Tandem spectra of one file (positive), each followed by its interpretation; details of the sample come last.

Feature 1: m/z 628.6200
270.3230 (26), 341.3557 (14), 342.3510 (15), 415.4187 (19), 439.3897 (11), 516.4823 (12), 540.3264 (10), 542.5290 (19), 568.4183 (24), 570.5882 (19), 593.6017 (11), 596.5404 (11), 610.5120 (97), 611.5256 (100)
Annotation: Ion formula probably C39H82NO4+. A better scan would help confirm this. Much of the strong signal is not assigned to this ion. It comes off at 2010 s.

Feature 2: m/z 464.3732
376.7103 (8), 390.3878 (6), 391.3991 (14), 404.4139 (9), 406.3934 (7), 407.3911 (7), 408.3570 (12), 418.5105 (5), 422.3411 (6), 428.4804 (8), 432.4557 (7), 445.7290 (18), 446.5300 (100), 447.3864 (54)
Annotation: Ion formula probably C28H50NO4+. A better scan would help confirm this. Much of the strong signal is not assigned to this ion. It comes off at 2119 s.

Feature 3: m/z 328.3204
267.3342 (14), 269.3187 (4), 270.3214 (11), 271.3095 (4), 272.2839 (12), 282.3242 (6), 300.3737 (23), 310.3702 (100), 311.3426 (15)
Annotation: Ion formula probably C20H42NO2+. Much of the strong signal is not assigned to this ion. It comes off at 1786 s.

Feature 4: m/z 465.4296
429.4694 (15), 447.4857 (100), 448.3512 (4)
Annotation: Composition C30H57O3+; not identified further. A better scan would help confirm this. Much of the strong signal is not assigned to this ion. It comes off at 2012 s.

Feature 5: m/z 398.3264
95.0854 (28, C7H11+), 97.1011 (13, C7H13+), 109.1011 (31, C8H13+), 111.0804 (13, C7H11O+), 123.1166 (48, C9H15+), 127.1116 (14, C8H15O+), 183.1741 (100, C12H23O+), 213.0536 (16), 241.2164 (14, C15H29O2+), 258.2408 (12, C15H32NO2+), 298.2735 (54, C18H36NO2+), 352.3553 (14), 368.3518 (15), 380.3871 (9)
Annotation: Ion formula probably C23H44NO4+. It comes off at 1724 s.

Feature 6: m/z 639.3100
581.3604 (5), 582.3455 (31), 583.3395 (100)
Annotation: Ion formula probably C44H39N4O+. A better scan would help confirm this. Much of the strong signal is not assigned to this ion. It comes off at 1837 s.

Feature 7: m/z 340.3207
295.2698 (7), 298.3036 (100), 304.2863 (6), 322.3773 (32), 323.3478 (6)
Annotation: Ion formula probably C21H42NO2+. A better scan would help confirm this. Much of the strong signal is not assigned to this ion. It comes off at 1782 s.

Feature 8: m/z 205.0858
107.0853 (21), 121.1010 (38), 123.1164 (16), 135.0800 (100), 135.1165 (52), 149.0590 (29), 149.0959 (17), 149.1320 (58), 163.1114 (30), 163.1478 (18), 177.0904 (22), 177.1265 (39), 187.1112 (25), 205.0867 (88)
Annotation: Composition C12H13O3+; not identified further. It comes off at 1914 s.

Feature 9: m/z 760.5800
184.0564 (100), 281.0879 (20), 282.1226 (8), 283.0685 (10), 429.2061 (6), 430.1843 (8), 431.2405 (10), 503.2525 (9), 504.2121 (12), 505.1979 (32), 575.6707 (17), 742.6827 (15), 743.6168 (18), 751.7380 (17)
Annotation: Ion formula probably C42H83NO8P+. It comes off at 2015 s.

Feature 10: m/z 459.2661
291.0776 (7, C15H16O4P+), 309.2785 (14), 347.1403 (39, C19H24O4P+), 403.2028 (100, C23H32O4P+ (C4H8 lost)), 459.2645 (5, C27H40O4P+ (precursor))
Annotation: Ion formula probably C27H40O4P+. It comes off at 1722 s.

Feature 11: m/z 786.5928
133.0856 (11, C6H13O3+), 184.0729 (30), 311.2937 (100, C20H39O2+)
Annotation: Ion formula probably C40H84NO13+. It comes off at 1772 s.
Possible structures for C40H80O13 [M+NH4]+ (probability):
- CCCCCCCCCCCCCCCCCC(=O)OCCOCCOCCOCCOCCOCCOCCOCCOCCOCCOCCO (45%)
- none of these (55%)

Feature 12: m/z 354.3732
318.3501 (4), 319.3242 (17), 336.3618 (100, C23H46N+ (H2O lost)), 337.3042 (25)
Annotation: Ion formula probably C23H48NO+. It comes off at 1842 s.

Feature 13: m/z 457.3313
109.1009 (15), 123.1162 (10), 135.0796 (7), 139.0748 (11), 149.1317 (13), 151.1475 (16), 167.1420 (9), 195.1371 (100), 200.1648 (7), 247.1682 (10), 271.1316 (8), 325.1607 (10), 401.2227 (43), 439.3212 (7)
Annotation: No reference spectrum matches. Formula: undetermined. Fragments with one fitting formula: 151.1475 C11H19+, 123.1162 C9H15+, 109.1009 C8H13+. It comes off at 1888 s.

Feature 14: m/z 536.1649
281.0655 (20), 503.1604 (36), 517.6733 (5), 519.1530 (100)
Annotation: Reads as siloxane background ion. A better scan would help confirm this. It comes off at 1926 s.

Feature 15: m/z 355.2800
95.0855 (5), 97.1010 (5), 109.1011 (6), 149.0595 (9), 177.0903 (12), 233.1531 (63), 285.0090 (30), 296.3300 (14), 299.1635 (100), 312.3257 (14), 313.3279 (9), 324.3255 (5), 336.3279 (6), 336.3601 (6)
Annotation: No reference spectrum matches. Formula: undetermined. Fragments with one fitting formula: 109.1011 C8H13+, 97.1010 C7H13+, 95.0855 C7H11+. It comes off at 2010 s.

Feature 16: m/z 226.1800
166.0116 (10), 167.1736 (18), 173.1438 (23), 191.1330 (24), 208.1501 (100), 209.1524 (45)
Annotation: Ion formula probably C13H24NO2+. Much of the strong signal is not assigned to this ion. It comes off at 1845 s.

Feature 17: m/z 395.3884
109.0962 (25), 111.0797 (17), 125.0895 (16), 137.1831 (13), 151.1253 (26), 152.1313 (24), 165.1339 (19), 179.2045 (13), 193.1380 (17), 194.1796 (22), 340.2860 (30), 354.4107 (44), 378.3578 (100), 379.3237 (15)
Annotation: Composition C26H51O2+; not identified further. A better scan would help confirm this. Much of the strong signal is not assigned to this ion. It comes off at 1953 s.

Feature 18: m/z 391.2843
95.0855 (13, C7H11+), 96.0807 (13), 97.1010 (13, C7H13+), 109.1011 (24, C8H13+), 111.1166 (10, C8H15+), 121.1009 (10, C9H13+), 123.0803 (10, C8H11O+), 123.1166 (23, C9H15+), 137.0958 (12, C9H13O+), 137.1322 (12, C10H17+), 149.0230 (100, C8H5O3+), 151.1477 (11, C11H19+), 279.1924 (57), 333.3141 (14)
Annotation: Ion formula probably C24H39O4+. Class: Benzene and substituted derivatives. It comes off at 1872 s.

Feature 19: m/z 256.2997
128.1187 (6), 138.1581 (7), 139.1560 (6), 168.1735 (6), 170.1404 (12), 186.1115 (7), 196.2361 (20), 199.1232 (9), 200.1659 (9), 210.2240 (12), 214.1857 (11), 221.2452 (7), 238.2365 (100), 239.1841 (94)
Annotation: Ion formula probably C17H38N+. Much of the strong signal is not assigned to this ion. It comes off at 1957 s.

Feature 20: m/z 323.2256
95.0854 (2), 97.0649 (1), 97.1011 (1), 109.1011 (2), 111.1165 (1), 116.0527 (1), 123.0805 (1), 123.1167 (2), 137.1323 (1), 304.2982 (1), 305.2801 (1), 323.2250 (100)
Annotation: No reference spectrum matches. Ranked ion formulas (unconfirmed): C16H35O4S+ 0.20. Fragments with one fitting formula: 137.1323 C10H17+, 123.1167 C9H15+, 111.1165 C8H15+, 109.1011 C8H13+, 97.1011 C7H13+, 95.0854 C7H11+. It comes off at 2020 s.

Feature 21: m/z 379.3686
95.0854 (5, C7H11+), 109.1010 (8, C8H13+), 123.1165 (7, C9H15+), 270.3149 (6, C18H40N+), 347.3409 (100, C23H43N2+ (CH4O lost)), 379.3660 (20, C24H47N2O+ (precursor))
Annotation: Ion formula probably C24H47N2O+. It comes off at 2139 s.

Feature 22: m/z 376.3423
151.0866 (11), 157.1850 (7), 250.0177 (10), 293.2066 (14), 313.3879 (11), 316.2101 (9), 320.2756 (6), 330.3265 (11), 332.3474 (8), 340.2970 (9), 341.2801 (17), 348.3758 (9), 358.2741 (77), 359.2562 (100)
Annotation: Ion formula probably C21H46NO4+. Another ion of the same compound would help confirm this. It comes off at 1976 s.

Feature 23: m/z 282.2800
95.0855 (6, C7H11+), 97.1011 (5, C7H13+), 109.1011 (4, C8H13+), 111.1167 (4, C8H15+), 114.0912 (4, C6H12NO+), 123.1167 (3, C9H15+), 128.1068 (3, C7H14NO+), 135.1164 (3, C10H15+), 142.1223 (2, C8H16NO+), 149.1320 (3, C11H17+), 163.1478 (2), 247.2413 (13, C18H31+ (H2O + NH3 lost)), 265.2520 (14, C18H33O+ (NH3 lost)), 282.2785 (100, C18H36NO+ (precursor))
Annotation: Tentatively the lipid FA 18:1 amide (C18H35NO, [M+H]+). It comes off at 1786 s.

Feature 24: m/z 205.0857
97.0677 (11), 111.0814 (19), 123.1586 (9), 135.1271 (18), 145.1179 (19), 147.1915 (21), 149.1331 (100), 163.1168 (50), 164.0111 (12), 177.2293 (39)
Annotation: Composition C12H13O3+; not identified further. A better scan would help confirm this. Much of the strong signal is not assigned to this ion. It comes off at 2107 s.

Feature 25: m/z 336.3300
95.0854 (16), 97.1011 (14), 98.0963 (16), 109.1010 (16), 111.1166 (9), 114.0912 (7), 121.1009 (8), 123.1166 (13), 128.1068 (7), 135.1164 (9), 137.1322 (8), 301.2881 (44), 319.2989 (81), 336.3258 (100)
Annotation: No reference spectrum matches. Formula: undetermined. Fragments with one fitting formula: 135.1164 C10H15+, 123.1166 C9H15+, 121.1009 C9H13+, 111.1166 C8H15+, 109.1010 C8H13+, 98.0963 C6H12N+, 97.1011 C7H13+, 95.0854 C7H11+. It comes off at 2072 s.

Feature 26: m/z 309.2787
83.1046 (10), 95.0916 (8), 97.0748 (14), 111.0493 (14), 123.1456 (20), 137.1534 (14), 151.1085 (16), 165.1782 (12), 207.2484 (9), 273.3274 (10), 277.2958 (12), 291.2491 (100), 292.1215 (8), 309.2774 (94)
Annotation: Composition C20H37O2+; not identified further. A better scan would help confirm this. Much of the strong signal is not assigned to this ion. It comes off at 1820 s.

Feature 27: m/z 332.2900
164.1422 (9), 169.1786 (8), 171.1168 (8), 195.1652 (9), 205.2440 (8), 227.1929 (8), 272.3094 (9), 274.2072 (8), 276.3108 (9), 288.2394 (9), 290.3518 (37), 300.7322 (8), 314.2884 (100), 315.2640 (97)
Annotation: Ion formula probably C20H39NNaO+. Another ion of the same compound would help confirm this. It comes off at 1951 s.

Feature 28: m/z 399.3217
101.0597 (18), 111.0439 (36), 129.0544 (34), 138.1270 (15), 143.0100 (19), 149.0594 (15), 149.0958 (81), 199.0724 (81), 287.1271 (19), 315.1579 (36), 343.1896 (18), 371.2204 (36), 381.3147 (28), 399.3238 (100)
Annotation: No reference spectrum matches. Formula: undetermined. It comes off at 1814 s.

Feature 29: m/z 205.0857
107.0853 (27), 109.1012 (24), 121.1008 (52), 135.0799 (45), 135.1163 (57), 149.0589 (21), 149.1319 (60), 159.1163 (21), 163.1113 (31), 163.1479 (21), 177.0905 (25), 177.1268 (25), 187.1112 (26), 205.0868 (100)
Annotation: Composition C12H13O3+; not identified further. It comes off at 1982 s.

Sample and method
Sample origin: Homo sapiens
MS platform: LTQ Orbitrap Velos
Run details: material: primary lung fibroblasts; time: 24 h; treatment: icMERS-CoV infection; method: lipidomics LC-MS/MS, HSST3 column, positive mode
Study: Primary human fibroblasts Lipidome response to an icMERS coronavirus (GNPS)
